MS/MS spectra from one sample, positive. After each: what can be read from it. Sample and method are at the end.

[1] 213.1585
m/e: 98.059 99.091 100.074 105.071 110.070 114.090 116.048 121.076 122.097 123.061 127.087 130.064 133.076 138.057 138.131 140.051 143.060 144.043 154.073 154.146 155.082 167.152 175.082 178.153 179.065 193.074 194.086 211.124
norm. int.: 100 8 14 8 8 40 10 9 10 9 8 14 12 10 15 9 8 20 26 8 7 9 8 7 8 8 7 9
annotation: [C5H8NO+] [C5H11N2+] [C5H10NO+] [C8H9+] - [C6H12NO+] [C8H6N+] - [C8H12N+] - [C6H11N2O+] - [C8H9N2+] - - - - - - - [C7H11N2O2+] [C10H19N2+] - - - - - -
-> Tentative composition C11H21N2O2+. May be an in-source fragment. (p = 0.65). tR 4.9 min.

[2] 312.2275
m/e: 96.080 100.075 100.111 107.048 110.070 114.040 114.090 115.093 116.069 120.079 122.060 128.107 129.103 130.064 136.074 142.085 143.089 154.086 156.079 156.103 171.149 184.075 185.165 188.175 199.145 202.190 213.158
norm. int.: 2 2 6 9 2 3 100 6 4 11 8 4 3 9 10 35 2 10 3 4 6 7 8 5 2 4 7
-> Small ions: 100.111 C6H14N+. Tentative formulas, best first: C16H30N3O3+ 0.14; C14H35NO4P+ 0.09. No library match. tR 5.0 min.

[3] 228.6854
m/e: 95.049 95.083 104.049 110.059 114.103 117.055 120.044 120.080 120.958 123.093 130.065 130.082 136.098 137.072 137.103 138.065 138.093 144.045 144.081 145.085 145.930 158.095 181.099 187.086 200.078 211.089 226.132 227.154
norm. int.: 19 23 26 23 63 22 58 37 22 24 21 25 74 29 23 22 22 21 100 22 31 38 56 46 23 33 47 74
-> Formula: undetermined. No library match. tR 5.0 min.

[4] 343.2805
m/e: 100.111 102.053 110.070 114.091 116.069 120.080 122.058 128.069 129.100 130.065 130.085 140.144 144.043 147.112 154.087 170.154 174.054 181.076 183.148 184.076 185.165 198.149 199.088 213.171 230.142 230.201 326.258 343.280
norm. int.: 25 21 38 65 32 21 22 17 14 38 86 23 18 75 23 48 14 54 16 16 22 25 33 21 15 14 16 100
annotation: [C6H14N+] - [C5H8N3+] [C6H12NO+] [C5H10NO2+] [C8H10N+] - - - [C9H8N+] [C6H12NO2+] [C9H18N+] [C9H6NO+] [C6H15N2O2+] - [C10H20NO+] [C10H8NO2+] [C12H9N2+] [C10H19N2O+] [C12H10NO+] [C10H21N2O+] [C11H20NO2+] - [C10H21N4O+] - - - [precursor]
-> Tentative composition C16H35N6O2+. This scan alone may not settle the call. (p = 0.75). tR 5.0 min.

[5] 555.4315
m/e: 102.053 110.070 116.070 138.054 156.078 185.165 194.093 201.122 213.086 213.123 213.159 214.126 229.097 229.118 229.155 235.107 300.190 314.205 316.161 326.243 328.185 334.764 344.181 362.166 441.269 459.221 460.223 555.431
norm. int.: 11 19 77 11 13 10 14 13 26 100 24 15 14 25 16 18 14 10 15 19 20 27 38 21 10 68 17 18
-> Small ions: 116.070 C5H10NO2+, 102.053 C4H8NO2+. Formula: undetermined. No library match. tR 5.0 min.

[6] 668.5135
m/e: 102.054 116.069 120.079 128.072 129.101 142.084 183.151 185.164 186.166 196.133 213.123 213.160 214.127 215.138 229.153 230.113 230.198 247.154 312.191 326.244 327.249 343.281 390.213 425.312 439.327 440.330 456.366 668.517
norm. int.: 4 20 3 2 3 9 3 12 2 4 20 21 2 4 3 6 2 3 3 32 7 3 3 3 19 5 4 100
annotation: [C4H8NO2+] [C5H10NO2+] [C8H10N+] - - - - [C10H21N2O+] - [C11H18NO2+] [C10H17N2O3+] [C11H21N2O2+] - [C10H19N2O3+] - - [C10H24N5O+] - - - - - - - [C23H43N4O4+] - - [precursor]
-> Tentative composition C33H66N9O5+. (p = 0.57). tR 5.1 min.

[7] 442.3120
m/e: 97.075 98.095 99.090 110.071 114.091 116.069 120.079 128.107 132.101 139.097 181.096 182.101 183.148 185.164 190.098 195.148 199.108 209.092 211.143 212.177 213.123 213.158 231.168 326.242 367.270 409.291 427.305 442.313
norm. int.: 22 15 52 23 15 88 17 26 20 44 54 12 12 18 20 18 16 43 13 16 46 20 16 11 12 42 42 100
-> Small ions: 116.069 C5H10NO2+, 99.090 C5H11N2+, 98.095 C6H12N+. Formula: undetermined. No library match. tR 5.1 min.

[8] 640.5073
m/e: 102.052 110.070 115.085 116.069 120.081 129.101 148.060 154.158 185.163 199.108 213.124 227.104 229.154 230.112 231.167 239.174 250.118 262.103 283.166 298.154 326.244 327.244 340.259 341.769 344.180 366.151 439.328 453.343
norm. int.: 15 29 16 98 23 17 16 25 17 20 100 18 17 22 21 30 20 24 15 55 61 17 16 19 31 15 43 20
annotation: - [C5H8N3+] [C5H11N2O+] [C5H10NO2+] [C8H10N+] - - [C10H20N+] [C10H21N2O+] [C9H15N2O3+] - - [C11H21N2O3+] - [C11H23N2O3+] [C13H23N2O2+] - - - [C17H20N3O2+] - [C21H31N2O+] - - - - [C23H43N4O4+] [C24H45N4O4+]
-> Likely formula C33H65N7O5 ([M+H]+, ion C33H66N7O5+). This scan alone may not settle the call. (p = 0.72). tR 5.2 min.

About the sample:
Species: Photorhabdus or Xenorhabdus
Instrument: impact
Study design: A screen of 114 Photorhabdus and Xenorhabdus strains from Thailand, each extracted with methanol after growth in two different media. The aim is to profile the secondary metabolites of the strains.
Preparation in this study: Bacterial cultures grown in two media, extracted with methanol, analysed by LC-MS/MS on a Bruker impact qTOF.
Sample: material: bacterial culture extract; extract: methanol; method: Bruker impact qTOF LC-MS/MS
Dataset: PhotoXeno Thai screen
